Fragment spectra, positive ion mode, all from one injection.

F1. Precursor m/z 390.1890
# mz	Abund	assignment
132.053	10
137.059	54	C8H9O2+
138.064	15
163.080	8
164.081	12
177.091	62	C11H13O2+
179.069	38	C10H11O3+
180.080	9	C13H10N+
355.152	100	C21H23O5+
356.157	17
Call: Tentatively Tetrahydrocurcumin, COc1cc(CCC(=O)CC(=O)CCc2ccc(O)c(OC)c2)ccc1O (C21H24O6, [M+NH4]+). Class: Diarylheptanoids. RT = 4.2 min.
Chance of each structure for C21H24O6 [M+NH4]+: 0.62 Tetrahydrocurcumin, COc1cc(CCC(=O)CC(=O)CCc2ccc(O)c(OC)c2)ccc1O; 0.13 COc1ccc(CCC(=O)CC(=O)CCc2ccc(O)c(OC)c2)cc1O; 0.09 1,7-bis(3-hydroxy-4-methoxyphenyl)heptane-3,5-dione, COc1ccc(CCC(=O)CC(=O)CCc2ccc(OC)c(O)c2)cc1O; 0.03 COc1cc(CCC(=O)CC(=O)CCc2ccc(O)c(CO)c2)ccc1O; 0.13 none of these

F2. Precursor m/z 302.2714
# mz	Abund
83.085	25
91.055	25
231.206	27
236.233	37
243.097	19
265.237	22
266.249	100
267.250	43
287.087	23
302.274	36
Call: Best ion formula, uncertain: C17H36NO3+. A better scan would help confirm this. RT = 4.6 min

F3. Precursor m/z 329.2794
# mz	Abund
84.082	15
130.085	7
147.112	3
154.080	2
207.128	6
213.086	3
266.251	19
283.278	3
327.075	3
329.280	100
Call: Ion formula C18H37N2O3+; adduct and structure open. A better scan would help confirm this. RT = 4.7 min

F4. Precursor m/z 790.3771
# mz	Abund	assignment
105.069	28	C8H9+
121.061	8
267.123	21	C14H19O5+
281.105	5
387.180	100	C22H27O6+
388.182	31
389.185	4
404.207	33	C22H30NO6+
405.208	14
409.162	24	C24H25O6+
Call: Best ion formula, uncertain: C44H56NO12+. Another ion of the same compound would help confirm this. RT = 4.8 min

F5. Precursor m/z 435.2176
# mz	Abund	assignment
213.128	16
225.124	18
293.152	16	C17H22FO3+
321.149	22
339.157	48
357.169	46
397.200	56
398.207	18
415.211	100	C24H31O6+
416.215	29
Call: Tentatively Triamcinolone acetonide, CC1(C)OC2CC3C4CCC5=CC(=O)C=CC5(C)C4(F)C(O)CC3(C)C2(C(=O)CO)O1 (C24H31FO6, [M+H]+). Class: Steroids and steroid derivatives. RT = 4.3 min.
Chance of each structure for C24H31FO6 [M+H]+: 0.69 Triamcinolone acetonide, CC1(C)OC2CC3C4CCC5=CC(=O)C=CC5(C)C4(F)C(O)CC3(C)C2(C(=O)CO)O1; 0.31 none of these

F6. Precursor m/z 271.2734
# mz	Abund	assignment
168.032	2
183.177	3
239.776	2
240.231	74	C15H30NO+
241.238	5
248.079	2
249.132	4
252.228	3
254.249	5	C16H32NO+
271.275	100	C16H35N2O+ precursor
Call: Tentatively putrescine-C12:0, CCCCCCCCCCCC(=O)NCCCCN or a related isomer (C16H34N2O, [M+H]+). A better scan would help confirm this. RT = 4.7 min

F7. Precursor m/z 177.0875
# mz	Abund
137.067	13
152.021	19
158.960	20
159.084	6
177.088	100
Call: Best ion formula, uncertain: C9H14NaO2+. Another ion of the same compound would help confirm this. RT = 4.4 min

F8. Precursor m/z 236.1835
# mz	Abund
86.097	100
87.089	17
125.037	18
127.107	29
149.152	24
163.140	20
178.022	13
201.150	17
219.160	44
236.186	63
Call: Best ion formula, uncertain: C14H23N2O+. The selected precursor is its M+1 isotope peak. RT = 4.3 min

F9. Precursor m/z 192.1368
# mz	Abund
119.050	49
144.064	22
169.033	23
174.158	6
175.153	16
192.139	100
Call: Ion formula C12H18NO+; adduct and structure open. A better scan would help confirm this. RT = 4.3 min

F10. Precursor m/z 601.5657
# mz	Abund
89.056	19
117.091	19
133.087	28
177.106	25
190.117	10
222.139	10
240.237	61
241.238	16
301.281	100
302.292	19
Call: Best ion formula, uncertain: C34H73N4O4+. A better scan would help confirm this. Some main peaks are unassigned, so the spectrum may be mixed. RT = 4.8 min

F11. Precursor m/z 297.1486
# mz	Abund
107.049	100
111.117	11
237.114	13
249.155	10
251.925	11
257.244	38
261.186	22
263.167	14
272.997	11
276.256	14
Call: C19H21O3+; most likely C19H20O3 as [M+H]+. No structure assigned. Some main peaks are unassigned, so the spectrum may be mixed. RT = 4.5 min

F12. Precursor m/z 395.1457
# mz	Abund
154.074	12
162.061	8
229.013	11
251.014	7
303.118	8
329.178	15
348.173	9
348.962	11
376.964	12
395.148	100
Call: Ion formula C21H24NaO6+; adduct and structure open. Another ion of the same compound would help confirm this. RT = 4.3 min

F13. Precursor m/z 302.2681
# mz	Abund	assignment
83.047	6
108.083	5
113.059	6	C6H9O2+
234.222	5	C16H28N+
236.234	16
264.224	6
266.249	100	C17H32NO+
267.249	12
284.257	17	C17H34NO2+
302.267	20	C17H36NO3+ precursor
Call: C17H36NO3+; most likely C17H35NO3 as [M+H]+. No structure assigned. A better scan would help confirm this. RT = 4.6 min

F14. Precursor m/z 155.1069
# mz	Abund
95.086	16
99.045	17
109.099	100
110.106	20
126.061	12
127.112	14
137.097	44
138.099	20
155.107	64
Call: Ion formula C9H15O2+; adduct and structure open. A better scan would help confirm this. RT = 4.4 min

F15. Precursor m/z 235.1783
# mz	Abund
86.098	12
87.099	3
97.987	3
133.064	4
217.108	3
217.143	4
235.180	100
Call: Best ion formula, uncertain: C14H23N2O+. A better scan would help confirm this. RT = 4.4 min

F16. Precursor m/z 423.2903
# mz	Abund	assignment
240.232	100	C15H30NO+
241.234	13
423.288	73	C20H43N2O5S+ precursor
Call: Likely CCCCCCCCCCCC(=O)NCCC[N+](C)(C)CC(O)CS(=O)(=O)[O-] or a close isomer (C20H42N2O5S, [M+H]+). Class: Fatty Acyls. RT = 4.7 min.
Chance of each structure for C20H42N2O5S [M+H]+: 0.77 CCCCCCCCCCCC(=O)NCCC[N+](C)(C)CC(O)CS(=O)(=O)[O-]; 0.23 none of these

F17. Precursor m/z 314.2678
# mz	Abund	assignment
93.068	20
168.036	22
195.045	14
195.172	14
229.955	18
248.235	19	C17H30N+
261.226	14
278.247	100	C18H32NO+
279.248	21
296.260	21	C18H34NO2+
Call: Ion formula C18H36NO3+; adduct and structure open. RT = 4.6 min

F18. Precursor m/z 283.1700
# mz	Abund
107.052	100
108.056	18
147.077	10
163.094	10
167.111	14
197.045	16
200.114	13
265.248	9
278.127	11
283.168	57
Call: Ion formula C19H23O2+; adduct and structure open. A better scan would help confirm this. Some main peaks are unassigned, so the spectrum may be mixed. RT = 4.5 min

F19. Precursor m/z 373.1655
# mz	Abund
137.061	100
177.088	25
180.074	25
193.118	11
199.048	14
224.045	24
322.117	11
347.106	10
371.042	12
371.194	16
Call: Best ion formula, uncertain: C21H25O6+. Another ion of the same compound would help confirm this. RT = 4.3 min

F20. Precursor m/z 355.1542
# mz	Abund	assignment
87.047	11
137.060	100	C8H9O2+
139.062	10
151.069	10
177.092	78	C11H13O2+
179.068	26
219.171	9
247.072	9
303.148	9
355.157	37	C21H23O5+ precursor
Call: C21H23O5+; most likely C21H22O5 as [M+H]+. No structure assigned. A better scan would help confirm this. RT = 4.2 min.
Chance of each structure for C21H24O6 [M+H-H2O]+: 0.15 arctigenin, COc1cc(CC2C(=O)OCC2Cc2ccc(OC)c(OC)c2)ccc1O; 0.04 5-hydroxy-1,7-bis(4-hydroxy-3-methoxyphenyl)hept-4-en-3-one, COc1cc(CCC(=O)C=C(O)CCc2ccc(O)c(OC)c2)ccc1O; 0.81 none of these

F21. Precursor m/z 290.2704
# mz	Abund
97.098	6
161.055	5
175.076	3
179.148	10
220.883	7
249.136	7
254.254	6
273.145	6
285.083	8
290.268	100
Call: Best ion formula, uncertain: C16H36NO3+. A better scan would help confirm this. RT = 4.8 min

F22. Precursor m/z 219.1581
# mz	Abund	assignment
127.111	53	C8H15O+
128.108	14
140.002	5
145.124	7
158.028	6
201.147	100	C11H21O3+
201.204	4
202.152	25
Call: Probably MG 8:0, C11H22O4, as [M+H]+. A better scan would help confirm this. RT = 4.3 min

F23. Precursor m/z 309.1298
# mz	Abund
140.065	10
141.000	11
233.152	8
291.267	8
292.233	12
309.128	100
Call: Best ion formula, uncertain: C14H22NaO6+. Another ion of the same compound would help confirm this. RT = 4.6 min

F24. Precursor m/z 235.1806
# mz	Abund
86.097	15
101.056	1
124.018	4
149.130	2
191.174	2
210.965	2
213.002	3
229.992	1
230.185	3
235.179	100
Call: Best ion formula, uncertain: C14H23N2O+. RT = 4.8 min

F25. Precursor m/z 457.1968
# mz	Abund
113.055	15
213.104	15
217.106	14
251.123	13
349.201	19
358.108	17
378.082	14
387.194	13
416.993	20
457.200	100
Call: Best ion formula, uncertain: C24H31FNaO6+. Another ion of the same compound would help confirm this. RT = 4.3 min

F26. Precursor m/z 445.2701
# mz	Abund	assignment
188.031	3
189.042	3
206.046	33
207.049	3
240.232	74	C15H30NO+
241.232	18
307.274	18
308.279	5
330.178	3
445.271	100	C20H42N2NaO5S+ precursor
Call: Likely CCCCCCCCCCCC(=O)NCCC[N+](C)(C)CC(O)CS(=O)(=O)[O-] or a close isomer (C20H42N2O5S, [M+Na]+). Class: Fatty Acyls. RT = 4.7 min.
Chance of each structure for C20H42N2O5S [M+Na]+: 0.75 CCCCCCCCCCCC(=O)NCCC[N+](C)(C)CC(O)CS(=O)(=O)[O-]; 0.25 none of these

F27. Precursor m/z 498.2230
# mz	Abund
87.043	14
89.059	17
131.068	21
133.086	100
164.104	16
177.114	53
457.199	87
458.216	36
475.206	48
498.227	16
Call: Fragments with one fitting formula: 89.059 C4H9O2+, 87.043 C4H7O2+. Often a marker: 89.059 (polyethylene glycol unit); isomers are possible. RT = 4.3 min

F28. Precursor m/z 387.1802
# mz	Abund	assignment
93.070	2
105.070	100	C8H9+
106.074	10
119.049	3
121.064	17	C8H9O+
129.056	5	C6H9O3+
267.122	6	C14H19O5+
387.180	13	C22H27O6+ precursor
Call: Tentatively Cc1ccc(C2OC3COC(c4ccc(C)cc4)OC3C(C(O)CO)O2)cc1 (C22H26O6, [M+H]+). RT = 4.8 min.
Chance of each structure for C22H26O6 [M+H]+: 0.51 Cc1ccc(C2OC3COC(c4ccc(C)cc4)OC3C(C(O)CO)O2)cc1; 0.05 Cc1ccc(C2OCC(C3OC(c4ccc(C)cc4)OC3C(O)CO)O2)cc1; 0.04 Cc1ccc(C2OCC(C(O)C(O)C3COC(c4ccc(C)cc4)O3)O2)cc1; 0.40 none of these

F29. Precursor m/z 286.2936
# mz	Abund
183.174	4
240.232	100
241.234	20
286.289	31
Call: Best ion formula, uncertain: C17H37N2O+. The selected precursor is its M+1 isotope peak. RT = 4.7 min

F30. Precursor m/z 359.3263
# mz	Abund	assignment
117.071	4	C9H9+
224.094	5
225.107	4
240.234	100	C15H30NO+
241.236	10
280.032	4
295.950	4
341.284	5
356.261	5
359.328	73	C20H43N2O3+ precursor
Call: Tentatively CCCCCCCCCCCC(=O)NCCC[N+](C)(C)CC(O)CO or a related isomer (C20H43N2O3, [M]+). Class: Fatty Acyls. A better scan would help confirm this. RT = 4.6 min.
Chance of each structure for C20H43N2O3 [M]+: 0.69 CCCCCCCCCCCC(=O)NCCC[N+](C)(C)CC(O)CO; 0.31 none of these

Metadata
Organism: Homo sapiens
MS platform: maXis
Preparation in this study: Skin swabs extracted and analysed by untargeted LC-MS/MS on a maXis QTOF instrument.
Material: skin swab
Clinical group: psoriasis
Title: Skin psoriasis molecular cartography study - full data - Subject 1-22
Keywords: Skin, Psoriasis
Repository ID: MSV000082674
